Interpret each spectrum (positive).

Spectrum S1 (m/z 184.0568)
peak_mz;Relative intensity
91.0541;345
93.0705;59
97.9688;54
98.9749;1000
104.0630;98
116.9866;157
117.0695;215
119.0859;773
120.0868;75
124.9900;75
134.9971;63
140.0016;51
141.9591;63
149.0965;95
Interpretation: By mass alone: 119.0859 C9H11+. Formula: undetermined. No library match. Retention time: 3.4 min.

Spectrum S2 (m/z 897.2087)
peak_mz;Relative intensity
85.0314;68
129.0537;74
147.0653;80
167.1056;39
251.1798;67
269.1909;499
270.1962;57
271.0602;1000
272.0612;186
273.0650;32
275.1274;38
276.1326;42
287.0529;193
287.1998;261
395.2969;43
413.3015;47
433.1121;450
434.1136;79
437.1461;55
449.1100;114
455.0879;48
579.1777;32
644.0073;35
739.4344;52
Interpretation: Best ion formula, uncertain: C42H41O22+. Confidence 0.86. Retention time: 4.2 min.
Annotated peaks: m/z 455.0879 C12H23O18+ | m/z 433.1121 C21H21O10+ | m/z 287.1998 C19H27O2+ | m/z 271.0602 C15H11O5+ | m/z 269.1909 C19H25O+ | m/z 251.1798 C19H23+ | m/z 147.0653 C6H11O4+ | m/z 129.0537 C6H9O3+

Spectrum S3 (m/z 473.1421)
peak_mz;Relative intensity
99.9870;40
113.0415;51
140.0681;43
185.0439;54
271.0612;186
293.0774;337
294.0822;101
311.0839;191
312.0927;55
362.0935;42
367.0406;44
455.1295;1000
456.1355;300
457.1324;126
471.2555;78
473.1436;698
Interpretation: Ion C22H26NaO10+, likely [M+Na]+ of C22H26O10; structure open. Retention time: 4.5 min.

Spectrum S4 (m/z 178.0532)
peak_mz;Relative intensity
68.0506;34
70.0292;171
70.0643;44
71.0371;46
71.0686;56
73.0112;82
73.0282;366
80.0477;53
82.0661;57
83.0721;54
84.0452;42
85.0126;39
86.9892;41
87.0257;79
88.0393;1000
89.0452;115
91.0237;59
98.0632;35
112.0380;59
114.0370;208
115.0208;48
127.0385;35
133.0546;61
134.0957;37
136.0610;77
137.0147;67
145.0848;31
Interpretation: [M+H]+ of C6H11NO3S; best candidate, uncertain: S-(1-Propenyl)-cysteine sulfoxide, CC=C[S+]([O-])CC(N)C(=O)O. Likely class: Carboxylic acids and derivatives. Confidence 0.51. Retention time: 0.3 min.
Ranked candidates for C6H11NO3S [M+H]+: S-(1-Propenyl)-cysteine sulfoxide, CC=C[S+]([O-])CC(N)C(=O)O (51%) | not listed (49%)
Annotated peaks: m/z 115.0208 C5H7OS+ (loss of CH5NO2) | m/z 114.0370 C5H8NS+ (loss of CH2O2 + H2O) | m/z 88.0393 C3H6NO2+ (loss of C3H6OS) | m/z 87.0257 C4H7S+ (loss of C2H5NO3) | m/z 86.9892 C3H3OS+ (loss of C3H9NO2) | m/z 84.0452 C4H6NO+ (loss of C2H6O2S) | m/z 82.0661 C5H8N+ (loss of CH4O3S) | m/z 73.0282 C3H5O2+ | m/z 73.0112 C3H5S+ | m/z 70.0643 C4H8N+ | m/z 70.0292 C3H4NO+

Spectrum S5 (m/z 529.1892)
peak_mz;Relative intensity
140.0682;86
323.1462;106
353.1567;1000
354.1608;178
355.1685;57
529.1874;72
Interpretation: Best ion formula, uncertain: C22H34NaO13+. Confidence 0.75. Retention time: 3.4 min.
Annotated peaks: m/z 529.1874 C22H34NaO13+ precursor | m/z 353.1567 C16H26NaO7+ | m/z 323.1462 C15H24NaO6+

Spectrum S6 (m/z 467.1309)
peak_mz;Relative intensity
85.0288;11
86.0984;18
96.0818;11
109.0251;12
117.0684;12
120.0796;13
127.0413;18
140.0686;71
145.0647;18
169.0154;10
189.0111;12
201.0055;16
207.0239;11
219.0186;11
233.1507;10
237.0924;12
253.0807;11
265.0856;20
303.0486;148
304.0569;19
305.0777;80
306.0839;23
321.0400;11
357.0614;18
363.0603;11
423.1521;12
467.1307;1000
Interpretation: Mass differences fit C6H10O5 to 305.0777. By mass alone: 85.0288 C4H5O2+. Formula: undetermined. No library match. Retention time: 4.0 min.

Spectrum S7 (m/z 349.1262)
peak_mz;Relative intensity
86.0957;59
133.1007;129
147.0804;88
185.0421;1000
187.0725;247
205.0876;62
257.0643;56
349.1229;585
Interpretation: Mass differences fit C6H10O5 to 187.0725. Tentative formulas, best first: C16H22NaO7+ 0.60. If right, neutral C16H22O7, [M+Na]+. Assuming C16H22NaO7+: assigned ions: 187.0725 C10H12NaO2+, 185.0421 C6H10NaO5+, 147.0804 C10H11O+, 133.1007 C10H13+. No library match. Retention time: 4.6 min.

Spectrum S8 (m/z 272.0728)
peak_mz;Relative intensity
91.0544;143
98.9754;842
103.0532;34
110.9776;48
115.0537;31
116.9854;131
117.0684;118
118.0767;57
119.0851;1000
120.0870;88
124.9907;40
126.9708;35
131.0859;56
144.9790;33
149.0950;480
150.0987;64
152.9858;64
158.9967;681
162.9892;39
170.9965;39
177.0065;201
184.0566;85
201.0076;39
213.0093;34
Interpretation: By mass alone: 131.0859 C10H11+, 119.0851 C9H11+, 91.0544 C7H7+. Formula: undetermined. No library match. Retention time: 3.2 min.

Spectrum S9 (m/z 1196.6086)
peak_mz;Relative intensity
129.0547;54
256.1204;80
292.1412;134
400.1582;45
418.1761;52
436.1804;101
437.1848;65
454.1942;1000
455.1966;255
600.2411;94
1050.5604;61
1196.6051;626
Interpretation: Best ion formula, uncertain: C56H94NO26+. This ion alone may not settle the call. Confidence 0.71. Retention time: 4.9 min.
Annotated peaks: m/z 1196.6051 C56H94NO26+ precursor | m/z 454.1942 C33H26O2+• | m/z 436.1804 C18H30NO11+ | m/z 129.0547 C6H9O3+

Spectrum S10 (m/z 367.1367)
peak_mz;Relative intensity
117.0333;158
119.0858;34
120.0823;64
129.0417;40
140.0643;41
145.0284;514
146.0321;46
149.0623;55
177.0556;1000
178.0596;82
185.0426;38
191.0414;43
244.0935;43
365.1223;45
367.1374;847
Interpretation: Best ion formula, uncertain: C16H24NaO8+. This ion alone may not settle the call. Confidence 0.70. Retention time: 3.6 min.
Annotated peaks: m/z 367.1374 C16H24NaO8+ precursor | m/z 177.0556 C10H9O3+ | m/z 145.0284 C9H5O2+ | m/z 117.0333 C8H5O+

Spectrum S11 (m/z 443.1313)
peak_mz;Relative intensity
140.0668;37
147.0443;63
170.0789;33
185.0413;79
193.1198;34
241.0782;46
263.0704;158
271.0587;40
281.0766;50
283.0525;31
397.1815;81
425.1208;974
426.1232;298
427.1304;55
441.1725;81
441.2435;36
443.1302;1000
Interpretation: Best ion formula, uncertain: C21H24NaO9+. Confidence 0.86. Retention time: 4.5 min.
Annotated peaks: m/z 443.1302 C21H24NaO9+ precursor | m/z 425.1208 C21H22NaO8+ (loss of H2O) | m/z 271.0587 C13H12NaO5+ | m/z 185.0413 C6H10NaO5+ | m/z 147.0443 C9H7O2+

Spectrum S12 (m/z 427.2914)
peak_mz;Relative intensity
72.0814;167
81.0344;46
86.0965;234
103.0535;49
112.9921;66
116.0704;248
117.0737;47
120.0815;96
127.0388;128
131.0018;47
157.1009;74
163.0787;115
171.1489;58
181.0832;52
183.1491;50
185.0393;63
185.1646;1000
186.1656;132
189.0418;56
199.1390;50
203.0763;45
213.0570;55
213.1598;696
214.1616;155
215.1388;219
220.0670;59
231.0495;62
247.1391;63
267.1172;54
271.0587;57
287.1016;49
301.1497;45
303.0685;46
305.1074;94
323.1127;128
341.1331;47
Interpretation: Best ion formula, uncertain: C21H39N4O5+. Confidence 0.54. Retention time: 3.8 min.
Ranked candidates for C21H38N4O5 [M+H]+: CCC(C)C(N)C(=O)NC(C(=O)NC(C(=O)N1CCCC1C(=O)O)C(C)C)C(C)C (in silico) (4%) | CC(C)CC(NC(=O)C(N)C(C)C)C(=O)N1CCCC1C(=O)NC(C(=O)O)C(C)C (3%) | CC(C)CC(NC(=O)C(N)C(C)C)C(=O)NC(C(=O)N1CCCC1C(=O)O)C(C)C (in silico) (3%) | CC(C)CC(N)C(=O)NC(C(=O)NC(C(=O)N1CCCC1C(=O)O)C(C)C)C(C)C (in silico) (3%) | not listed (87%)
Annotated peaks: m/z 301.1497 C12H21N4O5+ | m/z 215.1388 C10H19N2O3+ | m/z 213.1598 C11H21N2O2+ | m/z 185.1646 C10H21N2O+ | m/z 183.1491 C10H19N2O+ | m/z 171.1489 C9H19N2O+ | m/z 157.1009 C12H13+ | m/z 127.0388 C6H7O3+ | m/z 120.0815 C8H10N+ | m/z 116.0704 C5H10NO2+ | m/z 103.0535 C8H7+ | m/z 86.0965 C5H12N+ | m/z 81.0344 C5H5O+ | m/z 72.0814 C4H10N+

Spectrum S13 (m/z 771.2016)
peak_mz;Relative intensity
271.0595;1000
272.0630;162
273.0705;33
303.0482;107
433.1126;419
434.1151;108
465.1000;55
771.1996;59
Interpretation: Ion C33H39O21+, likely [M+H]+ of C33H38O21; structure open. Confidence 0.84. Retention time: 3.4 min.
Annotated peaks: m/z 771.1996 C33H39O21+ precursor | m/z 433.1126 C21H21O10+ | m/z 271.0595 C15H11O5+

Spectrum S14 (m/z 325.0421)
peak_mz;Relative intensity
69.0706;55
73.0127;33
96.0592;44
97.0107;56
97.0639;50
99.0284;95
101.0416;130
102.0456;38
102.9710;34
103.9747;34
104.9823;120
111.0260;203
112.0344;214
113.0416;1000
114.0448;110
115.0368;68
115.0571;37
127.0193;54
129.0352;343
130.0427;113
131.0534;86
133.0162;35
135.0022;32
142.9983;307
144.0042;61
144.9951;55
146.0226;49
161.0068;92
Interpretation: Tentative formulas, best first: C12H13N4O3S2+ 0.09. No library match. Retention time: 5.5 min.

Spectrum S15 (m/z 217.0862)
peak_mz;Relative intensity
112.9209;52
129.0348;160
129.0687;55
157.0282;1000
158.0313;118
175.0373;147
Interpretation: Ion C13H13O3+, likely [M+H]+ of C13H12O3; structure open. Confidence 0.71. Retention time: 5.2 min.

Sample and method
Source given for the study: food metagenome
Acquired on: maXis
Preparation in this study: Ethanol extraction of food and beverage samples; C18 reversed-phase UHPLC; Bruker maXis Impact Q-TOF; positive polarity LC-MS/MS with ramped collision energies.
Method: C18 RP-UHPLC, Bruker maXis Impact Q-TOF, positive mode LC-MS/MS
Material: food and beverage
Extract: ethanol
Study: Global Foodomics dataset 3500
MassIVE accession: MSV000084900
